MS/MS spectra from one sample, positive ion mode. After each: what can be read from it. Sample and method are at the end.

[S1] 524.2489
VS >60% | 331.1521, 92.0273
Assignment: Ion formula C26H38NO10+; adduct and structure open. This scan alone may not settle the call. Much of the strong signal is not assigned to this ion.

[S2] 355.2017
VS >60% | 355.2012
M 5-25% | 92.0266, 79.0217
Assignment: Ion formula C21H27N2O3+; adduct and structure open. This scan alone may not settle the call.

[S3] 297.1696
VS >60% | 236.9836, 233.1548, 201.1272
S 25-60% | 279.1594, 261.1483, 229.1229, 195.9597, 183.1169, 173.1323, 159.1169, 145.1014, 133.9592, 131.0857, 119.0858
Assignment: C16H25O5+; most likely C16H24O5 as [M+H]+. No structure assigned.
Annotated peaks: 119.0858 = C9H11+; 131.0857 = C10H11+; 145.1014 = C11H13+; 159.1169 = C12H15+; 173.1323 = C13H17+; 183.1169 = C14H15+; 201.1272 = C14H17O+ loss of C2H8O4; 229.1229 = C15H17O2+ loss of CH8O3; 261.1483 = C16H21O3+ loss of 2 H2O; 279.1594 = C16H23O4+ loss of H2O

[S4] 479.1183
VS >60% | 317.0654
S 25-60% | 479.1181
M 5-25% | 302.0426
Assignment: Ion formula C22H23O12+; adduct and structure open. Likely class: Flavonoids.
Annotated peaks: 302.0426 = C15H10O7+•; 317.0654 = C16H13O7+; 479.1181 = C22H23O12+ precursor

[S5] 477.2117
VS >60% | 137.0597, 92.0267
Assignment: Ion formula C25H33O9+; adduct and structure open. This scan alone may not settle the call.
Annotated peaks: 92.0267 = C6H4O+•; 137.0597 = C8H9O2+

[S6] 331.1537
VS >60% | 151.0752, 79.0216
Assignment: Ion formula C19H23O5+; adduct and structure open. This scan alone may not settle the call.
Annotated peaks: 151.0752 = C9H11O2+
Ranked candidates for C19H22O5 [M+H]+: 8% Tetrahydrosappanone A Trimethyl Ether, COc1ccc2c(c1)OCC(Cc1ccc(OC)c(OC)c1)C2O; 7% COc1cc(C2Cc3cc(CCCO)cc(OC)c3O2)ccc1O (in silico); 3% Fragransol B, COc1cc(C2Oc3c(OC)cc(CCO)cc3C2C)ccc1O; 82% not listed

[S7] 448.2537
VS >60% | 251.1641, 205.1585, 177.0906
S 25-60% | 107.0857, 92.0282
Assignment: Tentative composition C21H38NO9+.
Annotated peaks: 107.0857 = C8H11+; 177.0906 = C11H13O2+; 205.1585 = C14H21O+; 251.1641 = C15H23O3+

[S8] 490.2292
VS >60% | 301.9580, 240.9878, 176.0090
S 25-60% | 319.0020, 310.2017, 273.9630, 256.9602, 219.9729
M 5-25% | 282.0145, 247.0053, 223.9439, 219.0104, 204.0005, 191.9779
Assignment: Tentative composition C22H36NO11+. This scan alone may not settle the call. Much of the strong signal is not assigned to this ion.

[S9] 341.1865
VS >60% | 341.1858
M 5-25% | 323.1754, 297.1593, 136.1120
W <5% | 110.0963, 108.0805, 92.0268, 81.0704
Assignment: C20H25N2O3+; most likely C20H24N2O3 as [M+H]+. No structure assigned.
Annotated peaks: 81.0704 = C6H9+; 108.0805 = C7H10N+; 110.0963 = C7H12N+; 136.1120 = C9H14N+; 297.1593 = C18H21N2O2+ loss of C2H4O; 323.1754 = C20H23N2O2+ loss of H2O; 341.1858 = C20H25N2O3+ precursor

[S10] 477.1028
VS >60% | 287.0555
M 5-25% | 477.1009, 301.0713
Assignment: Tentatively Scutellarin methylester, COC(=O)C1OC(Oc2cc3oc(-c4ccc(O)cc4)cc(=O)c3c(O)c2O)C(O)C(O)C1O or a related isomer (C22H20O12, [M+H]+).
Annotated peaks: 287.0555 = C15H11O6+; 301.0713 = C16H13O6+; 477.1009 = C22H21O12+ precursor
Ranked candidates for C22H20O12 [M+H]+: 8% Scutellarin methylester, COC(=O)C1OC(Oc2cc3oc(-c4ccc(O)cc4)cc(=O)c3c(O)c2O)C(O)C(O)C1O; 5% Cc1c(OC2OC(C(=O)O)C(O)C(O)C2O)c(O)c(O)c2c(=O)cc(-c3ccc(O)cc3)oc12; 5% Cc1cc(O)ccc1-c1cc(=O)c2c(O)c(O)c(OC3OC(C(=O)O)C(O)C(O)C3O)cc2o1; 4% Cc1c(-c2ccc(O)cc2)oc2cc(OC3OC(C(=O)O)C(O)C(O)C3O)c(O)c(O)c2c1=O; 78% not listed

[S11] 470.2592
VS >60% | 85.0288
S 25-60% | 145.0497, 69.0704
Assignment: C20H40NO11+; most likely C20H36O11 as [M+NH4]+. No structure assigned.
Annotated peaks: 69.0704 = C5H9+; 85.0288 = C4H5O2+; 145.0497 = C6H9O4+
Ranked candidates for C20H36O11 [M+NH4]+: 37% OCC1OC(OC2C(CO)OC(OCCC3CCCCC3)C(O)C2O)C(O)C(O)C1O; 8% C=CCCCCCCOC1OC(CO)C(OC2OC(CO)C(O)C(O)C2O)C(O)C1O; 5% C=CC(CCCCC)OC1OC(CO)C(O)C(O)C1OC1OC(CO)C(O)C(O)C1O; 4% C=CC(CCCCC)OC1OC(COC2OC(CO)C(O)C(O)C2O)C(O)C(O)C1O; 4% CCCCCCC(=O)CC1OC(CO)C(OC2OC(CO)C(O)C(O)C2O)C(O)C1O; 42% not listed

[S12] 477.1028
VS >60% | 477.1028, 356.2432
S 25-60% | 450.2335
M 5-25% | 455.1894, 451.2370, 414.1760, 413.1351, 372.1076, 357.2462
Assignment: Tentative composition C22H21O12+. This scan alone may not settle the call. Much of the strong signal is not assigned to this ion.

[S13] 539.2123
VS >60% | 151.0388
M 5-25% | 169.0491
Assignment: Tentative composition C26H35O12+. This scan alone may not settle the call.
Annotated peaks: 151.0388 = C8H7O3+; 169.0491 = C8H9O4+

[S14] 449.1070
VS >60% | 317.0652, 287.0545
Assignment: Ion formula C21H21O11+; adduct and structure open. This scan alone may not settle the call.
Annotated peaks: 287.0545 = C15H11O6+; 317.0652 = C16H13O7+

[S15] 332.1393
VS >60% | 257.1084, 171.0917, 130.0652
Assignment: C20H18N3O2+; most likely C20H17N3O2 as [M+H]+. No structure assigned.
Annotated peaks: 130.0652 = C9H8N+; 171.0917 = C11H11N2+
Ranked candidates for C20H17N3O2 [M+H]+: 8% Cc1cccc(N2C(=O)C3Cc4c([nH]c5ccccc45)CN3C2=O)c1; 3% O=C1C2Cc3c([nH]c4ccccc34)CN2C(=O)N1Cc1ccccc1; 89% not listed

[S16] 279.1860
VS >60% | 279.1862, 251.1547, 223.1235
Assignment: Tentative composition C19H23N2+.
Annotated peaks: 223.1235 = C15H15N2+ loss of C4H8; 251.1547 = C17H19N2+ loss of C2H4; 279.1862 = C19H23N2+ precursor

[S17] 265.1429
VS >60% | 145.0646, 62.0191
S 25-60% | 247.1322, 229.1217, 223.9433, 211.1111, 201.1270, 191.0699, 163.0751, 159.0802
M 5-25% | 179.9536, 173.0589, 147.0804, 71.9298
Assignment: C15H21O4+; most likely C15H20O4 as [M+H]+. No structure assigned.
Annotated peaks: 145.0646 = C10H9O+; 147.0804 = C10H11O+; 159.0802 = C11H11O+; 163.0751 = C10H11O2+; 191.0699 = C11H11O3+ loss of C4H10O; 201.1270 = C14H17O+ loss of CH2O2 + H2O; 211.1111 = C15H15O+ loss of 3 H2O; 229.1217 = C15H17O2+ loss of 2 H2O; 247.1322 = C15H19O3+ loss of H2O

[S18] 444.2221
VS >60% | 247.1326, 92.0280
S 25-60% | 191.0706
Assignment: C21H34NO9+; most likely C21H30O9 as [M+NH4]+. No structure assigned. This scan alone may not settle the call.
Annotated peaks: 191.0706 = C11H11O3+; 247.1326 = C15H19O3+

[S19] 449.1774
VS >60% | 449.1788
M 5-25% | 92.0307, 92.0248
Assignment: Ion formula C21H30NaO9+; adduct and structure open. This ion alone may not settle the call.

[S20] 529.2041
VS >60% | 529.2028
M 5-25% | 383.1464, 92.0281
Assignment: Ion formula C26H34NaO10+; adduct and structure open. This scan alone may not settle the call.
Annotated peaks: 383.1464 = C20H24NaO6+; 529.2028 = C26H34NaO10+ precursor

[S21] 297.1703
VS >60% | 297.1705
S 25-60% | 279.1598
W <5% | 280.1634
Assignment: Tentative composition C16H25O5+.
Annotated peaks: 279.1598 = C16H23O4+ loss of H2O; 297.1705 = C16H25O5+ precursor

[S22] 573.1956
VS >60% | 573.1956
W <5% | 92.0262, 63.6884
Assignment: Ion formula C27H34NaO12+; adduct and structure open. This ion alone may not settle the call.

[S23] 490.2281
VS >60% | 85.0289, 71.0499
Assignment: C22H36NO11+; most likely C22H32O11 as [M+NH4]+. No structure assigned.
Annotated peaks: 71.0499 = C4H7O+; 85.0289 = C4H5O2+
Ranked candidates for C22H32O11 [M+NH4]+: 21% Eugenol rutinoside, C=CCc1ccc(OC2OC(COC3OC(C)C(O)C(O)C3O)C(O)C(O)C2O)c(OC)c1; 79% not listed

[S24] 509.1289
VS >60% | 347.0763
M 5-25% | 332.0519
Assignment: Tentatively COc1cc(-c2oc3c(OC)c(OC4OC(CO)C(O)C(O)C4O)cc(O)c3c(=O)c2O)ccc1O or a related isomer (C23H24O13, [M+H]+).
Annotated peaks: 347.0763 = C17H15O8+

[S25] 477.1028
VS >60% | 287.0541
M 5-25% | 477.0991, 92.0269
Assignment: Tentatively Scutellarin methylester, COC(=O)C1OC(Oc2cc3oc(-c4ccc(O)cc4)cc(=O)c3c(O)c2O)C(O)C(O)C1O or a related isomer (C22H20O12, [M+H]+).
Annotated peaks: 287.0541 = C15H11O6+; 477.0991 = C22H21O12+ precursor
Ranked candidates for C22H20O12 [M+H]+: 8% Scutellarin methylester, COC(=O)C1OC(Oc2cc3oc(-c4ccc(O)cc4)cc(=O)c3c(O)c2O)C(O)C(O)C1O; 5% Cc1c(OC2OC(C(=O)O)C(O)C(O)C2O)c(O)c(O)c2c(=O)cc(-c3ccc(O)cc3)oc12; 5% Cc1cc(O)ccc1-c1cc(=O)c2c(O)c(O)c(OC3OC(C(=O)O)C(O)C(O)C3O)cc2o1; 4% Cc1c(-c2ccc(O)cc2)oc2cc(OC3OC(C(=O)O)C(O)C(O)C3O)c(O)c(O)c2c1=O; 78% not listed

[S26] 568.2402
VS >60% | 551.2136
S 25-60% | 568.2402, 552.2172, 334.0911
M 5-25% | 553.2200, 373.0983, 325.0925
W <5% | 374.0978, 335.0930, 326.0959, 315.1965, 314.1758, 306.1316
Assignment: Ion formula C27H38NO12+; adduct and structure open. This scan alone may not settle the call.
Annotated peaks: 315.1965 = C20H27O3+; 325.0925 = C15H17O8+; 334.0911 = C16H16NO7+; 551.2136 = C27H35O12+ loss of NH3; 568.2402 = C27H38NO12+ precursor

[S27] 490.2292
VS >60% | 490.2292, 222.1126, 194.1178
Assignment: Tentative composition C22H36NO11+. This scan alone may not settle the call.
Annotated peaks: 194.1178 = C11H16NO2+; 222.1126 = C12H16NO3+; 490.2292 = C22H36NO11+ precursor

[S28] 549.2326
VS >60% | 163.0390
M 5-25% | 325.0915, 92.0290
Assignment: Tentatively CC(=O)C=CC1=C(C)C(O)C(OC2OC(COC(=O)C=Cc3ccc(O)c(O)c3)C(O)C(O)C2O)CC1(C)C or a related isomer (C28H36O11, [M+H]+).
Annotated peaks: 163.0390 = C9H7O3+; 325.0915 = C15H17O8+
Ranked candidates for C28H36O11 [M+H]+: 56% CC(=O)C=CC1=C(C)C(O)C(OC2OC(COC(=O)C=Cc3ccc(O)c(O)c3)C(O)C(O)C2O)CC1(C)C; 23% CC1=CC(=O)CC(C)(C)C1(O)C=CC(C)OC1OC(COC(=O)C=Cc2ccc(O)c(O)c2)C(O)C(O)C1O; 21% not listed

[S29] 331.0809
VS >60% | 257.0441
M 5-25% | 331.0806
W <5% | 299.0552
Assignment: Tentative composition C17H15O7+. Possibly formed in the source.
Annotated peaks: 257.0441 = C14H9O5+ loss of C3H6O2; 331.0806 = C17H15O7+ precursor
